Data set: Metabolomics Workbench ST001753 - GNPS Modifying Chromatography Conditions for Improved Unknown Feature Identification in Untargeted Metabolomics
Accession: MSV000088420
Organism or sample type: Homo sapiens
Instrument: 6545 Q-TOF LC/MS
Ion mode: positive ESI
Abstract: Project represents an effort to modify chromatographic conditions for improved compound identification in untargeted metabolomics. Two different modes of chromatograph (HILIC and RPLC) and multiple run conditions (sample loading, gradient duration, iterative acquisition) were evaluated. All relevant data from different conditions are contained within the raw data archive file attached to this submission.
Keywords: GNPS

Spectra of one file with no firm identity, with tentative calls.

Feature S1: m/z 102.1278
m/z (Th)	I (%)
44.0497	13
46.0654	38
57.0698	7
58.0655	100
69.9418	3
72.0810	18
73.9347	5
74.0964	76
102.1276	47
Precursor loses C2H4 to 74.0964, C4H8 to 46.0654. Peaks explained: 74.0964 C4H12N+, 72.0810 C4H10N+, 58.0655 C3H8N+, 46.0654 C2H8N+. [M+H]+ of C6H15N, probably Triethylamine, CCN(CC)CC. Likely class: Organonitrogen compounds.
Candidates for C6H15N [M+H]+, with the chance of each: Triethylamine, CCN(CC)CC: 80% | not listed: 20%

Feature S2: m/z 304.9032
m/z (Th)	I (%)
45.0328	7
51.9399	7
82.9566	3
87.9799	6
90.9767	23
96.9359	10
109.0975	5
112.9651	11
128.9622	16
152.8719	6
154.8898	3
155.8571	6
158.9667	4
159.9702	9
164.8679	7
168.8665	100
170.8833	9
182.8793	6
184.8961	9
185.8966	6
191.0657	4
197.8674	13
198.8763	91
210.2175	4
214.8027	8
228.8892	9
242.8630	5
Likely inorganic or metal-containing ion.

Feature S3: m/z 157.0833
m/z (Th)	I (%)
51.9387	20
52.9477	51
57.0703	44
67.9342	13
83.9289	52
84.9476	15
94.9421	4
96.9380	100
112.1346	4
Likely inorganic or metal-containing ion.

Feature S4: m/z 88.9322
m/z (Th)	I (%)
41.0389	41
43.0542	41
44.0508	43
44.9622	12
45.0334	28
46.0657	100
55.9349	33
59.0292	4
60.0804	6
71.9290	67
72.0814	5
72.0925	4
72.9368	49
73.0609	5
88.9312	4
Likely iron adduct ion: FeHO2+.

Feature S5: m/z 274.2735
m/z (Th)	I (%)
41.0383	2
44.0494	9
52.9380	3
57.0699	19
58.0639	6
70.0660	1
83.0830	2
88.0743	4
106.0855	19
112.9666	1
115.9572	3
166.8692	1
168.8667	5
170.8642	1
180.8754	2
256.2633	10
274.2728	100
Precursor loses H2O to 256.2633. Fragment formulas: 106.0855 C4H12NO2+, 57.0699 C4H9+. Ion C16H36NO2+, likely [M+H]+ of C16H35NO2; structure open.
Candidates, with the chance of each: Lauryldiethanolamine, CCCCCCCCCCCCN(CCO)CCO as [M+H]+: 17% | Palmitic acid, CCCCCCCCCCCCCCCC(=O)O as [M+NH4]+: 10% | Methyl pentadecanoate, CCCCCCCCCCCCCCC(=O)OC as [M+NH4]+: 3% | not listed: 70%

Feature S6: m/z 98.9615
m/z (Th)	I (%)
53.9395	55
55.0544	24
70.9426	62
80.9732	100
Likely inorganic or metal-containing ion.

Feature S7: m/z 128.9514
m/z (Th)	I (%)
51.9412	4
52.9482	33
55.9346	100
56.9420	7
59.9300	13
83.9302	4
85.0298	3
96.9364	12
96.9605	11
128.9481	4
Likely inorganic or metal-containing ion.

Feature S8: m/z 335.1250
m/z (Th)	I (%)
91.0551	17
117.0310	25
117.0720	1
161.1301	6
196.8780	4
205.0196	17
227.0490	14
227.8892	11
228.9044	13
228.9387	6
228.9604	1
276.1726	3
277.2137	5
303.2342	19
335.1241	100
Tentative composition C19H20NaO4+.

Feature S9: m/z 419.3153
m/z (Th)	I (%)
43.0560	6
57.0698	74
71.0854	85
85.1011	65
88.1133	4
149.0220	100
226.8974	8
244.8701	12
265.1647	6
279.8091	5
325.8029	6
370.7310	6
Tentative composition C26H43O4+. This spectrum alone may not be enough to confirm it.

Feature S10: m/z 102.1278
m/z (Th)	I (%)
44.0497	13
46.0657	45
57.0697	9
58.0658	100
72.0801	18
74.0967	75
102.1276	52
Precursor loses C2H4 to 74.0967, C4H8 to 46.0657. Peaks explained: 74.0967 C4H12N+, 58.0658 C3H8N+. [M+H]+ of C6H15N, probably Triethylamine, CCN(CC)CC. Likely class: Organonitrogen compounds.
Candidates for C6H15N [M+H]+, with the chance of each: Triethylamine, CCN(CC)CC: 80% | not listed: 20%

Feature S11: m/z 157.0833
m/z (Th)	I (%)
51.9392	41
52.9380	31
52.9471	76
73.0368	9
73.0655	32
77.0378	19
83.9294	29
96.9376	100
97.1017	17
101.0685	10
Likely inorganic or metal-containing ion.

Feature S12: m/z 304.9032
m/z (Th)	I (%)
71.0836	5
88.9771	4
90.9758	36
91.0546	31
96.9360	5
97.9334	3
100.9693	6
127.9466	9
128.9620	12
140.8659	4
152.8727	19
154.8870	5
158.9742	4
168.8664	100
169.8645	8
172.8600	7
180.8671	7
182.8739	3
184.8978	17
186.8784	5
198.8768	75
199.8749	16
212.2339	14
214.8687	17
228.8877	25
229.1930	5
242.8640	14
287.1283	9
Likely inorganic or metal-containing ion.

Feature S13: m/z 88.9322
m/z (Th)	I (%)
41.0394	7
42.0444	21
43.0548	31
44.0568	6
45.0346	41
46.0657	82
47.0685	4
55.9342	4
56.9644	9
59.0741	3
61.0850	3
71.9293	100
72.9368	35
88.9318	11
Likely iron adduct ion: FeHO2+.

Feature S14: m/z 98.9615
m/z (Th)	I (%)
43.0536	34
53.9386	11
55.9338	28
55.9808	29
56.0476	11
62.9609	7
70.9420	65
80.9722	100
Likely inorganic or metal-containing ion.

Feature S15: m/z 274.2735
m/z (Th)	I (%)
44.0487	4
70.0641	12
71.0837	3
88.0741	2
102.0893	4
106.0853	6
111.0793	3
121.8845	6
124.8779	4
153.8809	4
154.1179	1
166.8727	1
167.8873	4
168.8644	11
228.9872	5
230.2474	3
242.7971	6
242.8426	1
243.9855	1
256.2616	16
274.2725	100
Precursor loses H2O to 256.2616. Fragments: 111.0793 C7H11O+, 106.0853 C4H12NO2+, 70.0641 C4H8N+, 44.0487 C2H6N+. Ion formula C16H36NO2+; adduct and structure open.

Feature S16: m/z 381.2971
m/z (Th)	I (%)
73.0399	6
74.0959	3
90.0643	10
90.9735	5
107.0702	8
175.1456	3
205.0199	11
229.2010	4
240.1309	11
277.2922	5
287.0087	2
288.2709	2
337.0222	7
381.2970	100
By mass alone: 107.0702 C4H11O3+, 74.0959 C4H12N+, 73.0399 C2H5N2O+.

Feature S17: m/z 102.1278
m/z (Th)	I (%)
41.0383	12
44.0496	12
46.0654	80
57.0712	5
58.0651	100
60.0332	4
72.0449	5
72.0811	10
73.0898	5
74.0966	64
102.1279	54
Precursor loses C2H4 to 74.0966, C4H8 to 46.0654. Fragments: 74.0966 C4H12N+, 58.0651 C3H8N+, 46.0654 C2H8N+, 41.0383 C3H5+. [M+H]+ of C6H15N, probably Triethylamine, CCN(CC)CC. Likely class: Organonitrogen compounds.
Candidates for C6H15N [M+H]+, with the chance of each: Triethylamine, CCN(CC)CC: 80% | not listed: 20%

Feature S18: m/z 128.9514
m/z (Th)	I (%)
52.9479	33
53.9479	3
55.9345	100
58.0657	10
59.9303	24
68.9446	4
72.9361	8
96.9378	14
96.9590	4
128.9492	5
Likely inorganic or metal-containing ion.

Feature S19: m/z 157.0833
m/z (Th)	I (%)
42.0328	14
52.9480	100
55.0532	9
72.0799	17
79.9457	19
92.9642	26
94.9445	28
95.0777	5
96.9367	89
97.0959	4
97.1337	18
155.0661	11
Likely inorganic or metal-containing ion.
